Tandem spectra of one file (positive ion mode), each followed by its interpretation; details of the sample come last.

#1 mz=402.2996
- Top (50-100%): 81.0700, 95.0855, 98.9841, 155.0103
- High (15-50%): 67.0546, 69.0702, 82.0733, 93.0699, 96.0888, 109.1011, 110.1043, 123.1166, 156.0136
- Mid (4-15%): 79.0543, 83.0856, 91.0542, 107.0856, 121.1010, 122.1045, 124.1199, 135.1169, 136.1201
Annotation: Best ion formula, uncertain: C25H40NO3+. Observed at 332 s.
Peak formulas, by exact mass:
  67.0546: C5H7+
  69.0702: C5H9+
  79.0543: C6H7+
  81.0700: C6H9+
  83.0856: C6H11+
  91.0542: C7H7+
  93.0699: C7H9+
  95.0855: C7H11+
  107.0856: C8H11+
  109.1011: C8H13+
  123.1166: C9H15+
  135.1169: C10H15+

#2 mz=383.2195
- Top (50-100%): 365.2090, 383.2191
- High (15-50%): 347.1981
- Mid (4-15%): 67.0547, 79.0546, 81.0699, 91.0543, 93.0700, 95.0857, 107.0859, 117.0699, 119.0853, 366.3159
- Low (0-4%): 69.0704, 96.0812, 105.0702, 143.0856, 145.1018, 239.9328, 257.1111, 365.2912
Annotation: [M+Na]+ of C22H32O4; best candidate, uncertain: Iloprost, CC#CCC(C)C(O)C=CC1C(O)CC2CC(=CCCCC(=O)O)CC21. Observed at 318 s.
Peak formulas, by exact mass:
  67.0547: C5H7+
  79.0546: C6H7+
  81.0699: C6H9+
  91.0543: C7H7+
  93.0700: C7H9+
  95.0857: C7H11+
  107.0859: C8H11+
  117.0699: C9H9+
  119.0853: C9H11+
  365.2090: C22H30NaO3+
  383.2191: precursor
Possible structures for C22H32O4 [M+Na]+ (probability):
  0.64 Iloprost, CC#CCC(C)C(O)C=CC1C(O)CC2CC(=CCCCC(=O)O)CC21
  0.11 O=C(O)CCCC=C1CC2CC(O)C(C#CC(O)C3CCCCC3)C2C1
  0.04 CC#CCC(C)CC=C(O)C1C(O)CC2C=C(CCCCC(=O)O)CC21
  0.04 O=C(O)CCCC=C1CC2C1CCC(O)C2C#CCC1(O)CCCCC1
  0.17 none of these

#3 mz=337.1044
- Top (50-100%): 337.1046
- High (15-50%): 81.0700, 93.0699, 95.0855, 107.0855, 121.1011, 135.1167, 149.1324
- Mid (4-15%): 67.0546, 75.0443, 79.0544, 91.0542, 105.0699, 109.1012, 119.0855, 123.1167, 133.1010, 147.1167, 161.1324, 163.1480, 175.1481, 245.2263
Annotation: C18H18NaO5+; most likely C18H18O5 as [M+Na]+. No structure assigned. This scan alone may not settle the call. Observed at 349 s.
Peak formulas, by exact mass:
  67.0546: C5H7+
  75.0443: C3H7O2+
  79.0544: C6H7+
  81.0700: C6H9+
  91.0542: C7H7+
  93.0699: C7H9+
  95.0855: C7H11+
  105.0699: C8H9+
  107.0855: C8H11+
  109.1012: C8H13+
  119.0855: C9H11+
  133.1010: C10H13+
  135.1167: C10H15+
  147.1167: C11H15+
  337.1046: precursor

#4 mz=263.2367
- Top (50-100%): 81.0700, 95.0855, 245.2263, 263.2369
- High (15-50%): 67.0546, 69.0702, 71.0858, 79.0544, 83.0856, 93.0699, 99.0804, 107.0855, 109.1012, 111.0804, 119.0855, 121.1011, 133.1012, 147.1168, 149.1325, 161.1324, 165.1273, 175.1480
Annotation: Ion formula C18H31O+; adduct and structure open. Likely class: Fatty Acyls. Observed at 328 s.
Peak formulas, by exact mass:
  67.0546: C5H7+
  69.0702: C5H9+
  71.0858: C5H11+
  79.0544: C6H7+
  81.0700: C6H9+
  83.0856: C6H11+
  93.0699: C7H9+
  95.0855: C7H11+
  99.0804: C6H11O+
  107.0855: C8H11+
  109.1012: C8H13+
  111.0804: C7H11O+
  119.0855: C9H11+
  133.1012: C10H13+
  147.1168: C11H15+
  149.1325: C11H17+
  161.1324: C12H17+
  165.1273: C11H17O+
  175.1480: C13H19+
  245.2263: C18H29+
  263.2369: precursor

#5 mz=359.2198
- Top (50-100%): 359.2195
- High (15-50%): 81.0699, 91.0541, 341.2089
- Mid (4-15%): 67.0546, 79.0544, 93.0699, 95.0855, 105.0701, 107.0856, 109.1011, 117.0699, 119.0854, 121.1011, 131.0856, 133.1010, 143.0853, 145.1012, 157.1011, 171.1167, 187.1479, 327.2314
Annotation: Precursor loses H2O to 341.2089. Small ions: 171.1167 C13H15+, 157.1011 C12H13+, 145.1012 C11H13+, 143.0853 C11H11+, 133.1010 C10H13+, 131.0856 C10H11+, 119.0854 C9H11+, 117.0699 C9H9+, 109.1011 C8H13+, 107.0856 C8H11+, 105.0701 C8H9+, 95.0855 C7H11+, 93.0699 C7H9+, 91.0541 C7H7+, 81.0699 C6H9+, 79.0544 C6H7+, 67.0546 C5H7+. Often a marker: 91.0541 (benzyl or tropylium); isomers are possible. Ranked ion formulas (unconfirmed): C20H32NaO4+ (96% of fragment height). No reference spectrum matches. Observed at 332 s.

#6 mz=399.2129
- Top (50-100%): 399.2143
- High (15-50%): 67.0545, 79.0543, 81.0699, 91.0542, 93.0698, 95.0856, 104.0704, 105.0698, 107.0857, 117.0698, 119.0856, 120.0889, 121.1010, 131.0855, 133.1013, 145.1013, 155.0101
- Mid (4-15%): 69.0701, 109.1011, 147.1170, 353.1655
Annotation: C22H32NaO5+; most likely C22H32O5 as [M+Na]+. No structure assigned. Observed at 333 s.
Peak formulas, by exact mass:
  67.0545: C5H7+
  69.0701: C5H9+
  79.0543: C6H7+
  81.0699: C6H9+
  91.0542: C7H7+
  93.0698: C7H9+
  95.0856: C7H11+
  105.0698: C8H9+
  107.0857: C8H11+
  109.1011: C8H13+
  117.0698: C9H9+
  119.0856: C9H11+
  131.0855: C10H11+
  133.1013: C10H13+
  145.1013: C11H13+
  147.1170: C11H15+
  399.2143: precursor

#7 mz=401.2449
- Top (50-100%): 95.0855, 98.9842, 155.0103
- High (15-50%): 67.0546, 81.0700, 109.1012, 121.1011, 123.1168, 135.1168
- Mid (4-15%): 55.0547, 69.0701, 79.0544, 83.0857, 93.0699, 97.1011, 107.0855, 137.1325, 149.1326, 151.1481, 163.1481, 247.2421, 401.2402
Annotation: C21H38O5P+; most likely C21H37O5P as [M+H]+. No structure assigned. Observed at 329 s.
Peak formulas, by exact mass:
  55.0547: C4H7+
  67.0546: C5H7+
  69.0701: C5H9+
  79.0544: C6H7+
  81.0700: C6H9+
  83.0857: C6H11+
  93.0699: C7H9+
  95.0855: C7H11+
  97.1011: C7H13+
  98.9842: H4O4P+
  107.0855: C8H11+
  109.1012: C8H13+
  123.1168: C9H15+
  135.1168: C10H15+
  137.1325: C10H17+
  149.1326: C11H17+
  151.1481: C11H19+
  155.0103: C3H8O5P+
  163.1481: C12H19+
  247.2421: C18H31+
Possible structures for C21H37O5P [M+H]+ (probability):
  0.16 CCC=CCC=CCC=CCCCCCCCCOCC1COP(=O)(O)O1 (in silico)
  0.84 none of these

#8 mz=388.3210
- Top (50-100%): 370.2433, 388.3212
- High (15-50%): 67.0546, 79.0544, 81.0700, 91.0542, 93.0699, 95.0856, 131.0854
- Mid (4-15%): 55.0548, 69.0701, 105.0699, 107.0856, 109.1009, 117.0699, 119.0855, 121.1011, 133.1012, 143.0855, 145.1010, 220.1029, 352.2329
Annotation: Ion formula C25H42NO2+; adduct and structure open. Observed at 349 s.
Peak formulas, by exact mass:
  55.0548: C4H7+
  67.0546: C5H7+
  69.0701: C5H9+
  79.0544: C6H7+
  81.0700: C6H9+
  91.0542: C7H7+
  93.0699: C7H9+
  95.0856: C7H11+
  105.0699: C8H9+
  107.0856: C8H11+
  109.1009: C8H13+
  117.0699: C9H9+
  119.0855: C9H11+
  131.0854: C10H11+
  133.1012: C10H13+
  143.0855: C11H11+
  145.1010: C11H13+
  388.3212: precursor

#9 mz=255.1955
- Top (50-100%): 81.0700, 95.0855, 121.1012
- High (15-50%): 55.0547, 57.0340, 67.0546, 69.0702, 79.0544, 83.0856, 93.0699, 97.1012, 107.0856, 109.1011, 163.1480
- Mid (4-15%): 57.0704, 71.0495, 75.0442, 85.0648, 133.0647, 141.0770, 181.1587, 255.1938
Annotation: Tentatively 14-methoxy-14-oxotetradecanoic acid, COC(=O)CCCCCCCCCCCCC(=O)O or a related isomer (C15H28O4, [M+H-H2O]+). Observed at 321 s.
Peak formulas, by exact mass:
  55.0547: C4H7+
  57.0340: C3H5O+
  57.0704: C4H9+
  67.0546: C5H7+
  69.0702: C5H9+
  71.0495: C4H7O+
  75.0442: C3H7O2+
  79.0544: C6H7+
  81.0700: C6H9+
  83.0856: C6H11+
  85.0648: C5H9O+
  93.0699: C7H9+
  95.0855: C7H11+
  97.1012: C7H13+
  107.0856: C8H11+
  109.1011: C8H13+
  133.0647: C9H9O+
  163.1480: C12H19+
  181.1587: C12H21O+
  255.1938: precursor
Possible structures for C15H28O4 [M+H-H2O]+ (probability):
  0.24 14-methoxy-14-oxotetradecanoic acid, COC(=O)CCCCCCCCCCCCC(=O)O
  0.76 none of these

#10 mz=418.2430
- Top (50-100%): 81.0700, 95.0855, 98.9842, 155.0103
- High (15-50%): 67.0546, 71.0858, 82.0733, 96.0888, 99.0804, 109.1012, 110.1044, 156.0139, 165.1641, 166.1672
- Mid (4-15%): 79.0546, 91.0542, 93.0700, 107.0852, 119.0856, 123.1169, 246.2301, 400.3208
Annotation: Small ions: 165.1641 C12H21+, 123.1169 C9H15+, 119.0856 C9H11+, 109.1012 C8H13+, 107.0852 C8H11+, 99.0804 C6H11O+, 95.0855 C7H11+, 93.0700 C7H9+, 91.0542 C7H7+, 81.0700 C6H9+, 79.0546 C6H7+, 71.0858 C5H11+, 67.0546 C5H7+. No formula scored well. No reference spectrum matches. Observed at 337 s.

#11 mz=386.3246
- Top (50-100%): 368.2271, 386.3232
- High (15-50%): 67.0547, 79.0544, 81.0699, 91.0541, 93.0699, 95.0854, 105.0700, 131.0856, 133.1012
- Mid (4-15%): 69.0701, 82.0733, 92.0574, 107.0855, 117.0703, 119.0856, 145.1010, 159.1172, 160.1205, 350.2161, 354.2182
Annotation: Small ions: 159.1172 C12H15+, 145.1010 C11H13+, 133.1012 C10H13+, 131.0856 C10H11+, 119.0856 C9H11+, 117.0703 C9H9+, 107.0855 C8H11+, 105.0700 C8H9+, 95.0854 C7H11+, 93.0699 C7H9+, 91.0541 C7H7+, 81.0699 C6H9+, 79.0544 C6H7+, 69.0701 C5H9+, 67.0547 C5H7+. Often a marker: 91.0541 (benzyl or tropylium); isomers are possible. No formula scored well. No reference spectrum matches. Observed at 327 s.

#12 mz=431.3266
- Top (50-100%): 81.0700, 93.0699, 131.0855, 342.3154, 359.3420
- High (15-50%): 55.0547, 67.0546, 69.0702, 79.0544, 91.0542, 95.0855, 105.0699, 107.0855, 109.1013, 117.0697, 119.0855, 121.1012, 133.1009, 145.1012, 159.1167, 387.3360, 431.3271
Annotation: Best ion formula, uncertain: C26H43N2O3+. Observed at 344 s.
Peak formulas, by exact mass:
  55.0547: C4H7+
  67.0546: C5H7+
  69.0702: C5H9+
  79.0544: C6H7+
  81.0700: C6H9+
  91.0542: C7H7+
  93.0699: C7H9+
  95.0855: C7H11+
  105.0699: C8H9+
  107.0855: C8H11+
  109.1013: C8H13+
  117.0697: C9H9+
  119.0855: C9H11+
  131.0855: C10H11+
  133.1009: C10H13+
  145.1012: C11H13+
  159.1167: C12H15+
  342.3154: C24H40N+
  359.3420: C24H43N2+
  387.3360: C25H43N2O+
  431.3271: precursor

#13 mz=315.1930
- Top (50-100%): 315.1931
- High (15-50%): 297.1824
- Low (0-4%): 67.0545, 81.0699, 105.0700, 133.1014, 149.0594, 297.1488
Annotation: Best ion formula, uncertain: C18H28NaO3+. Observed at 348 s.
Peak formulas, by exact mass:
  297.1824: C18H26NaO2+
  315.1931: precursor
Possible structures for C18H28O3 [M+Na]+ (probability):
  0.13 CC(=O)CC1=C(CC(C)(C)O)C(=O)C2(C)CCCC2(C)C1
  0.87 none of these

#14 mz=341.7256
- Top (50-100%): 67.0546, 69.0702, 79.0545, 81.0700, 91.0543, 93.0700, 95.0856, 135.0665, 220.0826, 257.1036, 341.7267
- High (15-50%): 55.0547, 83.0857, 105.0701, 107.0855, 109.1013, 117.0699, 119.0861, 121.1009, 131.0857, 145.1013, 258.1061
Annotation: Small ions: 135.0665 C6H7N4+, 131.0857 C10H11+, 119.0861 C9H11+, 117.0699 C9H9+, 109.1013 C8H13+, 107.0855 C8H11+, 105.0701 C8H9+, 95.0856 C7H11+, 93.0700 C7H9+, 91.0543 C7H7+, 83.0857 C6H11+, 81.0700 C6H9+, 79.0545 C6H7+, 69.0702 C5H9+, 67.0546 C5H7+, 55.0547 C4H7+. Often a marker: 91.0543 (benzyl or tropylium); isomers are possible. No formula scored well. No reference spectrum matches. Observed at 345 s.

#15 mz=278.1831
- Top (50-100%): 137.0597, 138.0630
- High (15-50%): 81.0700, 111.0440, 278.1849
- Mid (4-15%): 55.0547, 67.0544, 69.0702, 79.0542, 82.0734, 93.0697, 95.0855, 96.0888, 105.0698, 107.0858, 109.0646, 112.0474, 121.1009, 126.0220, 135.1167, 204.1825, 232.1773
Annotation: Best ion formula, uncertain: C17H25O3+. What was isolated is the M+1 isotope of that ion. Observed at 352 s.

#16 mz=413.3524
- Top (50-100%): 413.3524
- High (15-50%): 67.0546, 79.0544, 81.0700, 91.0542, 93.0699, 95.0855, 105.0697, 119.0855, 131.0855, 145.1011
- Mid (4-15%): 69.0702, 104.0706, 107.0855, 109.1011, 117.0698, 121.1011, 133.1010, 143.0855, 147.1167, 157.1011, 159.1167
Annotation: Ranked ion formulas (unconfirmed): C27H45N2O+ (97% of fragment height). The first would be C27H44N2O as [M+H]+. Under C27H45N2O+: peaks explained: 159.1167 C12H15+, 157.1011 C12H13+, 147.1167 C11H15+, 145.1011 C11H13+, 143.0855 C11H11+, 133.1010 C10H13+, 131.0855 C10H11+, 119.0855 C9H11+, 117.0698 C9H9+, 109.1011 C8H13+, 107.0855 C8H11+, 105.0697 C8H9+, 95.0855 C7H11+, 93.0699 C7H9+, 91.0542 C7H7+, 81.0700 C6H9+, 79.0544 C6H7+, 69.0702 C5H9+, 67.0546 C5H7+. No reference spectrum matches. Observed at 351 s.

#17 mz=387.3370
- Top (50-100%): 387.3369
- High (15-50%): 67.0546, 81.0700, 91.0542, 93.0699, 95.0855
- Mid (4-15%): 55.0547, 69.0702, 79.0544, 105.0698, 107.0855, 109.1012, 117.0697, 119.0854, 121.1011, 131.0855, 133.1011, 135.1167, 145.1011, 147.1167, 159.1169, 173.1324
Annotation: Best ion formula, uncertain: C25H43N2O+. Another ion of the same compound would help confirm this. Observed at 339 s.
Peak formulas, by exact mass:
  55.0547: C4H7+
  67.0546: C5H7+
  69.0702: C5H9+
  79.0544: C6H7+
  81.0700: C6H9+
  91.0542: C7H7+
  93.0699: C7H9+
  95.0855: C7H11+
  105.0698: C8H9+
  107.0855: C8H11+
  109.1012: C8H13+
  117.0697: C9H9+
  119.0854: C9H11+
  131.0855: C10H11+
  133.1011: C10H13+
  135.1167: C10H15+
  145.1011: C11H13+
  147.1167: C11H15+
  159.1169: C12H15+
  173.1324: C13H17+
  387.3369: precursor

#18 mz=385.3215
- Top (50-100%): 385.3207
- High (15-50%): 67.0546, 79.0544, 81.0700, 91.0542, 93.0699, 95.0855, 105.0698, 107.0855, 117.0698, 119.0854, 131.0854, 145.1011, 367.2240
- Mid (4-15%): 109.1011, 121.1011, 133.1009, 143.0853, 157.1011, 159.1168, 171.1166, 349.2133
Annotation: Best ion formula, uncertain: C25H41N2O+. Another ion of the same compound would help confirm this. Observed at 326 s.
Peak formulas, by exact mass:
  67.0546: C5H7+
  79.0544: C6H7+
  81.0700: C6H9+
  91.0542: C7H7+
  93.0699: C7H9+
  95.0855: C7H11+
  105.0698: C8H9+
  107.0855: C8H11+
  109.1011: C8H13+
  117.0698: C9H9+
  119.0854: C9H11+
  131.0854: C10H11+
  133.1009: C10H13+
  143.0853: C11H11+
  145.1011: C11H13+
  157.1011: C12H13+
  159.1168: C12H15+
  171.1166: C13H15+
  385.3207: precursor

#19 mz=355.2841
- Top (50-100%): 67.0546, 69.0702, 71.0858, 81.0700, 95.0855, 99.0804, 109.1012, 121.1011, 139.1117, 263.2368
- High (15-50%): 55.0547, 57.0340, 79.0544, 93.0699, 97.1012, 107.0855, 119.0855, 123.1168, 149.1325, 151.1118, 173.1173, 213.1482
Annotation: C21H39O4+; most likely C21H38O4 as [M+H]+. No structure assigned. Observed at 318 s.
Peak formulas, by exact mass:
  55.0547: C4H7+
  57.0340: C3H5O+
  67.0546: C5H7+
  69.0702: C5H9+
  71.0858: C5H11+
  79.0544: C6H7+
  81.0700: C6H9+
  93.0699: C7H9+
  95.0855: C7H11+
  97.1012: C7H13+
  99.0804: C6H11O+
  107.0855: C8H11+
  109.1012: C8H13+
  119.0855: C9H11+
  123.1168: C9H15+
  139.1117: C9H15O+
  149.1325: C11H17+
  151.1118: C10H15O+
  173.1173: C9H17O3+
  213.1482: C12H21O3+
  263.2368: C18H31O+

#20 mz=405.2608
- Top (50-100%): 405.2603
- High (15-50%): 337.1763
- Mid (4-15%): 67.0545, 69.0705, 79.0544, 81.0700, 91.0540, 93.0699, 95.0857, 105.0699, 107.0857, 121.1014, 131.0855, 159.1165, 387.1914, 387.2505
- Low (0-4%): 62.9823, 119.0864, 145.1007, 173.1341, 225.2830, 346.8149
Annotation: Best ion formula, uncertain: C22H38NaO5+. Observed at 348 s.
Peak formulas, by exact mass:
  67.0545: C5H7+
  69.0705: C5H9+
  79.0544: C6H7+
  81.0700: C6H9+
  91.0540: C7H7+
  93.0699: C7H9+
  95.0857: C7H11+
  105.0699: C8H9+
  107.0857: C8H11+
  119.0864: C9H11+
  131.0855: C10H11+
  145.1007: C11H13+
  159.1165: C12H15+
  387.2505: C22H36NaO4+
  405.2603: precursor

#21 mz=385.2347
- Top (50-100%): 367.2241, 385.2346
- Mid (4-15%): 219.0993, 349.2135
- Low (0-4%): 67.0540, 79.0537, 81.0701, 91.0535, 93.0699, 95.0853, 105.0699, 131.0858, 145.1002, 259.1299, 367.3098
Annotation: C22H34NaO4+; most likely C22H34O4 as [M+Na]+. No structure assigned. Observed at 331 s.
Peak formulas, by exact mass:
  81.0701: C6H9+
  93.0699: C7H9+
  95.0853: C7H11+
  105.0699: C8H9+
  219.0993: C11H16NaO3+
  367.2241: C22H32NaO3+
  385.2346: precursor

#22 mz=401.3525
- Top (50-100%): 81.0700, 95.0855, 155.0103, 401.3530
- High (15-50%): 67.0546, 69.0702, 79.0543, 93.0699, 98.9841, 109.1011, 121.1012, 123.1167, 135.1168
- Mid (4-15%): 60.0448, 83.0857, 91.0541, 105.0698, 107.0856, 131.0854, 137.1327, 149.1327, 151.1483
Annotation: Ion formula C26H45N2O+; adduct and structure open. Observed at 341 s.
Peak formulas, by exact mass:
  60.0448: C2H6NO+
  67.0546: C5H7+
  69.0702: C5H9+
  79.0543: C6H7+
  81.0700: C6H9+
  83.0857: C6H11+
  91.0541: C7H7+
  93.0699: C7H9+
  95.0855: C7H11+
  105.0698: C8H9+
  107.0856: C8H11+
  109.1011: C8H13+
  123.1167: C9H15+
  131.0854: C10H11+
  135.1168: C10H15+
  137.1327: C10H17+
  149.1327: C11H17+
  151.1483: C11H19+
  401.3530: precursor

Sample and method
Source given for the study: environmental samples
Instrument: Q Exactive
Study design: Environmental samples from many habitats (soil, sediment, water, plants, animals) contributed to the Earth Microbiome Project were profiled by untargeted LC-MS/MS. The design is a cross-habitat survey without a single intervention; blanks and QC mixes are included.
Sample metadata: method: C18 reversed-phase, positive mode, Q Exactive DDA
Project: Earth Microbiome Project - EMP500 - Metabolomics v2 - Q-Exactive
